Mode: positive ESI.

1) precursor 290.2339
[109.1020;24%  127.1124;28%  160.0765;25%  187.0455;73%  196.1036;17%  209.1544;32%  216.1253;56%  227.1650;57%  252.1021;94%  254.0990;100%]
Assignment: Tentative composition C15H32NO4+. Some main peaks are unassigned, so the spectrum may be mixed. Observed at 3.5 min.

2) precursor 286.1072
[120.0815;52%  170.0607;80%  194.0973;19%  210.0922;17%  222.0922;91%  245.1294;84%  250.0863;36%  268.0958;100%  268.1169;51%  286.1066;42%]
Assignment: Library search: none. No formula scored well. Precursor loses 2 H2O to 250.0863, CH2O2 + H2O to 222.0922. By mass alone: 120.0815 C8H10N+. Possible markers: 120.0815 (phenylalanine immonium). Observed at 3.6 min.

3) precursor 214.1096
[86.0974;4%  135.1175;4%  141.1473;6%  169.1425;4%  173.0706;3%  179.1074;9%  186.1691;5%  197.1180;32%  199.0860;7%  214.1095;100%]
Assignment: Tentative composition C11H12N5+. Observed at 3.6 min.

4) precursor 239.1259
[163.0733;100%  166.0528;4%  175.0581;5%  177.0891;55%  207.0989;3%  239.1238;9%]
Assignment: Tentative composition C11H20NaO4+. Another ion of the same compound would help confirm this. Observed at 3.6 min.
Peaks:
- 163.0733 C8H12NaO2+ (C3H8O2 lost)
- 177.0891 C9H14NaO2+ (C2H6O2 lost)

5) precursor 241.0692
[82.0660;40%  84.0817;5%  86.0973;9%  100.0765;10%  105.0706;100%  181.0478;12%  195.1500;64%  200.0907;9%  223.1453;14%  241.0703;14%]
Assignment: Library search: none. No formula scored well. Precursor loses C2H4O2 to 181.0478. By mass alone: 82.0660 C5H8N+. Observed at 3.7 min.

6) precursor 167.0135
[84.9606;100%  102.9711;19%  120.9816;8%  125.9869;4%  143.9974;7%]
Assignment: Likely inorganic or metal-containing ion. Observed at 3.7 min.

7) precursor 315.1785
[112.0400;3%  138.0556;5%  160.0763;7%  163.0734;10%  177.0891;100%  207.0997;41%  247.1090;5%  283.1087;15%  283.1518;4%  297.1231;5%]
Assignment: Composition C12H23N6O4+; not identified further. Another ion of the same compound would help confirm this. Observed at 3.7 min.

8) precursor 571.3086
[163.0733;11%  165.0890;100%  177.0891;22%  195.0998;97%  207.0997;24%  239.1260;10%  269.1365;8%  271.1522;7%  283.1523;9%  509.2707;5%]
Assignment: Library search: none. Tentative formulas, best first: C31H48NaO6S+ (score 0.16, explains 100%). Observed at 3.7 min.

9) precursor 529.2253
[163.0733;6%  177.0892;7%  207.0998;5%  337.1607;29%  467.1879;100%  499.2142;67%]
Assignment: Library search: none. No formula scored well. Precursor loses CH2O to 499.2142. Observed at 3.7 min.

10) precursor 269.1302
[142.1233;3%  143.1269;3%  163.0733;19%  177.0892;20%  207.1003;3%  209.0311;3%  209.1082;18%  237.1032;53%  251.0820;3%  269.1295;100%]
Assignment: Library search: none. No formula scored well. Precursor loses CH4O to 237.1032, C2H4O2 to 209.1082. Observed at 3.7 min.

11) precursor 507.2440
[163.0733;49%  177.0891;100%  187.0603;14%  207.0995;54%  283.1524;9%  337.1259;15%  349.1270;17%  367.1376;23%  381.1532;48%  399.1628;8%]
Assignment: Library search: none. No formula scored well. Observed at 3.8 min.

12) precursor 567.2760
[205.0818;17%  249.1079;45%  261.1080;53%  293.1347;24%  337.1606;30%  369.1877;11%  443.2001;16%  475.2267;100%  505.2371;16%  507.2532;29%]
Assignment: Tentative composition C32H35N6O4+. A better scan would help confirm this. Observed at 3.8 min.
Peaks:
- 293.1347 C23H17+
- 337.1606 C25H21O+
- 369.1877 C26H25O2+
- 443.2001 C27H27N2O4+
- 475.2267 C29H27N6O+ (C3H8O3 lost)
- 505.2371 C30H29N6O2+ (C2H6O2 lost)
- 507.2532 C30H31N6O2+ (C2H4O2 lost)
Ranked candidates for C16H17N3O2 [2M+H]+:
- cyclo(L-Trp-L-Pro), O=C1NC(Cc2c[nH]c3ccccc23)C(=O)N2CCCC12: 13%
- none of these: 87%

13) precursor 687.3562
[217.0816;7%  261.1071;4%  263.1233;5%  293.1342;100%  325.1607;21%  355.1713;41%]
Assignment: C24H48N12NaO10+; most likely C12H24N6O5 as [2M+Na]+. No structure assigned. Another ion of the same compound would help confirm this. Observed at 3.8 min.

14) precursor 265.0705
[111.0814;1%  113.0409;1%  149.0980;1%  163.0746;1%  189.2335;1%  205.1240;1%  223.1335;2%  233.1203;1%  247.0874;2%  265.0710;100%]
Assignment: Composition C12H10N4NaO2+; not identified further. Another ion of the same compound would help confirm this. Observed at 3.8 min.

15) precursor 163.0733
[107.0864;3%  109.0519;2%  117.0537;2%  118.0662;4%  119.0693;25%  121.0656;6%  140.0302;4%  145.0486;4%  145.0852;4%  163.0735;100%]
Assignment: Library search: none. No formula scored well. By mass alone: 121.0656 C8H9O+, 118.0662 C8H8N+, 107.0864 C8H11+. Observed at 3.8 min.

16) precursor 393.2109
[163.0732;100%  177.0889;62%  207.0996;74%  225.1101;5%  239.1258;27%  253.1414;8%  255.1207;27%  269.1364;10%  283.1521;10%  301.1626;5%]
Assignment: Tentatively COCOCN(CO)c1nc(N(CO)COC)nc(N(COC)COC)n1 or a related isomer (C14H28N6O7, [M+H]+). Observed at 3.8 min.
Peaks:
- 225.1101 C7H17N2O6+
- 239.1258 C8H19N2O6+
- 253.1414 C9H21N2O6+
- 255.1207 C8H19N2O7+
- 269.1364 C9H21N2O7+
- 301.1626 C11H21N6O4+ (C3H8O3 lost)
Ranked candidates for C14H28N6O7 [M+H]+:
- COCOCN(CO)c1nc(N(CO)COC)nc(N(COC)COC)n1: 18%
- none of these: 82%

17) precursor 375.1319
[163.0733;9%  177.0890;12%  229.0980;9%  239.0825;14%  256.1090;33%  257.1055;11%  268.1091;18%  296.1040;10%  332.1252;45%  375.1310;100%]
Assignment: Tentatively CC1CN2c3ccc([N+](=O)[O-])cc3CC3(C(=O)NC(=O)NC3=O)C2C(C)O1 (C17H18N4O6, [M+H]+). Observed at 3.9 min.
Peaks:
- 229.0980 C13H13N2O2+
- 239.0825 C14H11N2O2+
- 256.1090 C14H14N3O2+
- 257.1055 C13H13N4O2+
- 268.1091 C15H14N3O2+
- 296.1040 C16H14N3O3+ (CH5NO3 lost)
- 332.1252 C16H18N3O5+ (HNCO lost)
- 375.1310 precursor
Ranked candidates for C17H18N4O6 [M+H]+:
- CC1CN2c3ccc([N+](=O)[O-])cc3CC3(C(=O)NC(=O)NC3=O)C2C(C)O1: 68%
- none of these: 32%

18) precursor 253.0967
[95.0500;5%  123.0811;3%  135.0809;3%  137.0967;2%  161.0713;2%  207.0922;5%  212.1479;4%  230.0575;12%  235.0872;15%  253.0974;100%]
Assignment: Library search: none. No formula scored well. Precursor loses H2O to 235.0872, CH2O2 to 207.0922. By mass alone: 137.0967 C9H13O+, 123.0811 C8H11O+, 95.0500 C6H7O+. Observed at 3.9 min.

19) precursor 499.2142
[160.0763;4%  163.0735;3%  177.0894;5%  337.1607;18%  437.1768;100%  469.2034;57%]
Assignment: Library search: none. No formula scored well. Precursor loses CH2O to 469.2034, C6H10O5 to 337.1607. Observed at 3.9 min.

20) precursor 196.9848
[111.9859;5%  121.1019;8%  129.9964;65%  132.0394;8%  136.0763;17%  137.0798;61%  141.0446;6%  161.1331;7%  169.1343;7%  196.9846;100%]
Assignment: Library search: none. No formula scored well. Observed at 3.9 min.

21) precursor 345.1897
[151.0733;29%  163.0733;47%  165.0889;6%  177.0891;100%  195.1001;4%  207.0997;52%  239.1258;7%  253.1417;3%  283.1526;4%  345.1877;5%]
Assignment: Tentative composition C13H25N6O5+. Another ion of the same compound would help confirm this. Observed at 3.9 min.
Peaks:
- 163.0733 C6H7N6+
- 165.0889 C6H9N6+
- 177.0891 C7H9N6+
- 195.1001 C7H11N6O+
- 239.1258 C9H15N6O2+
- 283.1526 C11H19N6O3+ (C2H6O2 lost)
- 345.1877 precursor

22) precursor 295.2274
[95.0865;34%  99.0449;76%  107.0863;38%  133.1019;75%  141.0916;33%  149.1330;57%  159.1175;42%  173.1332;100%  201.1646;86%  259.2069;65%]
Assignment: C18H31O3+; most likely C18H30O3 as [M+H]+. No structure assigned. Observed at 3.9 min.
Peaks:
- 95.0865 C7H11+
- 99.0449 C5H7O2+
- 107.0863 C8H11+
- 133.1019 C10H13+
- 141.0916 C8H13O2+
- 149.1330 C11H17+
- 159.1175 C12H15+
- 201.1646 C15H21+ (C3H10O3 lost)
- 259.2069 C18H27O+ (2 H2O lost)

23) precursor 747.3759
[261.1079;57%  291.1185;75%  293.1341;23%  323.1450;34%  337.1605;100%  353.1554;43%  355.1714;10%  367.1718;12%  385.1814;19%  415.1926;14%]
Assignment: Tentative composition C26H52N12NaO12+. Observed at 3.9 min.
Ranked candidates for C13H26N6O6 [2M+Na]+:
- COCN(CO)c1nc(N(CO)COC)nc(N(COC)COC)n1: 30%
- COCN(COC)c1nc(N(CO)CO)nc(N(COC)COC)n1: 17%
- none of these: 53%

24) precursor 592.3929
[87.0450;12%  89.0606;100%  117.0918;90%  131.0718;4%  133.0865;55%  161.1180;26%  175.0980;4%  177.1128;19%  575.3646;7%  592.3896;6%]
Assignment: Tentatively CCOCCOCCOCCOCCOCCOCCOCCOCCOCCOCCOCCOCCO (C26H54O13, [M+NH4]+). Observed at 3.9 min.
Peaks:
- 87.0450 C4H7O2+
- 89.0606 C4H9O2+
- 117.0918 C6H13O2+
- 131.0718 C6H11O3+
- 133.0865 C6H13O3+
- 161.1180 C8H17O3+
- 175.0980 C8H15O4+
- 177.1128 C8H17O4+
- 575.3646 C26H55O13+ (NH3 lost)
- 592.3896 precursor
Ranked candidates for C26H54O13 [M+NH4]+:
- CCOCCOCCOCCOCCOCCOCCOCCOCCOCCOCCOCCOCCO: 60%
- none of these: 40%

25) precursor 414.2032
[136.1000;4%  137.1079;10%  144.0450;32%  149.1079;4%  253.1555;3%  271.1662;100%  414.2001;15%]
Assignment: C22H28N3O5+; most likely C22H27N3O5 as [M+H]+. No structure assigned. Observed at 3.9 min.
Peaks:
- 137.1079 C8H13N2+
- 144.0450 C9H6NO+
- 271.1662 C13H23N2O4+
- 414.2001 precursor

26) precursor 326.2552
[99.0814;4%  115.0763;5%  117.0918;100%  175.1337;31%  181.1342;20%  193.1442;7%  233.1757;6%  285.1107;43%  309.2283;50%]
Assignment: Tentatively PPG (5), CC(O)COC(C)COC(C)COC(C)COC(C)CO or a related isomer (C15H32O6, [M+NH4]+). Observed at 4.0 min.
Peaks:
- 99.0814 C6H11O+
- 115.0763 C6H11O2+
- 117.0918 C6H13O2+
- 175.1337 C9H19O3+
- 193.1442 C9H21O4+
- 233.1757 C12H25O4+ (C3H11NO2 lost)
- 309.2283 C15H33O6+ (NH3 lost)
Ranked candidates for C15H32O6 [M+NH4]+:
- PPG (5), CC(O)COC(C)COC(C)COC(C)COC(C)CO: 32%
- OCCCOCCCOCCCOCCCOCCCO: 22%
- CC(O)COCC(C)OCC(C)OCC(C)OCC(C)O (in silico): 6%
- CC(O)COC(C)COCC(C)OCC(C)OCC(C)O: 4%
- CC(O)COCC(C)OC(C)COCC(C)OC(C)CO: 3%
- none of these: 33%

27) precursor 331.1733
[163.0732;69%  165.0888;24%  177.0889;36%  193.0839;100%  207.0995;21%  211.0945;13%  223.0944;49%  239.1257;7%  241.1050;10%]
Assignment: Tentative composition C12H23N6O5+. A better scan would help confirm this. Observed at 4.0 min.
Peaks:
- 193.0839 C6H13N2O5+
- 207.0995 C7H15N2O5+
- 211.0945 C7H11N6O2+
- 239.1257 C9H15N6O2+ (C3H8O3 lost)
- 241.1050 C8H13N6O3+ (C4H10O2 lost)
Ranked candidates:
- COCN(COC)c1nc(NC=O)nc(N(COC)COC)n1 as [M+H]+: 6%
- COCN(CO)c1nc(N(CO)COC)nc(N(CO)COC)n1 as [M+H-H2O]+: 4%
- COCN(CO)c1nc(N(CO)CO)nc(N(COC)COC)n1 as [M+H-H2O]+: 3%
- none of these: 87%

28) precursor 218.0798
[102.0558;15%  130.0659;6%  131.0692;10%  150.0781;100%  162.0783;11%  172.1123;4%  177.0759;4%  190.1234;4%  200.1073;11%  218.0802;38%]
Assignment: Composition C10H13NNaO3+; not identified further. Another ion of the same compound would help confirm this. Observed at 4.0 min.

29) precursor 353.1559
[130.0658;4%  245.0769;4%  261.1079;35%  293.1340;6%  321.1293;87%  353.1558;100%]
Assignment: Tentative composition C12H22N6NaO5+. Another ion of the same compound would help confirm this. Observed at 4.0 min.
Peaks:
- 130.0658 C9H8N+
- 261.1079 C9H14N6NaO2+ (C3H8O3 lost)
- 293.1340 C10H18N6NaO3+ (C2H4O2 lost)
- 321.1293 C11H18N6NaO4+ (CH4O lost)
- 353.1558 precursor

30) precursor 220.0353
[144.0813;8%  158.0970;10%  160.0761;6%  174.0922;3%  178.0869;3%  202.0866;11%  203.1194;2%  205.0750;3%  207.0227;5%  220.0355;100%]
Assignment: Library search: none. No formula scored well. Observed at 4.0 min.

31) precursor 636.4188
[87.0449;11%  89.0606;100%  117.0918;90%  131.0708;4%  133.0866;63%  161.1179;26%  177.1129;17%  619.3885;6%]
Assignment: Tentatively CCOCCOCCOCCOCCOCCOCCOCCOCCOCCOCCOCCOCCOCCO (C28H58O14, [M+NH4]+). Likely class: Organooxygen compounds. Observed at 4.0 min.
Peaks:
- 87.0449 C4H7O2+
- 89.0606 C4H9O2+
- 117.0918 C6H13O2+
- 131.0708 C6H11O3+
- 133.0866 C6H13O3+
- 161.1179 C8H17O3+
- 177.1129 C8H17O4+
Ranked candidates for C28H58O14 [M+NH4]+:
- CCOCCOCCOCCOCCOCCOCCOCCOCCOCCOCCOCCOCCOCCO: 66%
- none of these: 34%

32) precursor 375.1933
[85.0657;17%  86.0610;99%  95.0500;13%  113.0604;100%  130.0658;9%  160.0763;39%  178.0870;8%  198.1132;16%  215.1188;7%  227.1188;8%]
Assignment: C20H27N2O5+; most likely C20H26N2O5 as [M+H]+. No structure assigned. Observed at 4.0 min.
Peaks:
- 85.0657 C5H9O+
- 86.0610 C4H8NO+
- 95.0500 C6H7O+
- 113.0604 C6H9O2+
- 130.0658 C9H8N+
- 160.0763 C10H10NO+
- 178.0870 C10H12NO2+
- 198.1132 C10H16NO3+
- 215.1188 C13H15N2O+
- 227.1188 C14H15N2O+

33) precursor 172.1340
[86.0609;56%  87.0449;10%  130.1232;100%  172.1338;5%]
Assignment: C9H18NO2+; most likely C9H17NO2 as [M+H]+. No structure assigned. Observed at 4.0 min.
Peaks:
- 86.0609 C4H8NO+ (C5H10O lost)
- 87.0449 C4H7O2+ (C5H11N lost)
- 130.1232 C7H16NO+ (C2H2O lost)
- 172.1338 precursor

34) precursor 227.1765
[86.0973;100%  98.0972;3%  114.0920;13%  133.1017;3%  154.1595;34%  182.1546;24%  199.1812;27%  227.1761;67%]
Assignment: Tentatively Cyclo(L-leucyl-leucyl), CC(C)CC1NC(=O)C(CC(C)C)NC1=O or a related isomer (C12H22N2O2, [M+H]+). Likely class: Carboxylic acids and derivatives. Observed at 4.1 min.
Peaks:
- 86.0973 C5H12N+
- 114.0920 C6H12NO+
- 154.1595 C10H20N+ (C2H3NO2 lost)
- 182.1546 C11H20NO+ (CH3NO lost)
- 199.1812 C11H23N2O+ (CO lost)
- 227.1761 precursor
Ranked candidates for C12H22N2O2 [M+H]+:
- Cyclo(L-leucyl-leucyl), CC(C)CC1NC(=O)C(CC(C)C)NC1=O: 51%
- Cyclo-(Leu-Ile), CCC(C)C1N=C(O)C(CC(C)C)N=C1O: 4%
- none of these: 45%

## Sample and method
Listed for the study as a whole: Epicoccum, Bacillus
MS platform: Q Exactive
Preparation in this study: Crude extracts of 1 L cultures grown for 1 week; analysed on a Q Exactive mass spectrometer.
Sample: setting: light; time: 1 week; material: crude extract of culture
Study: Florida Citrus Strains crude extracts - 02212020
Keywords: citrus
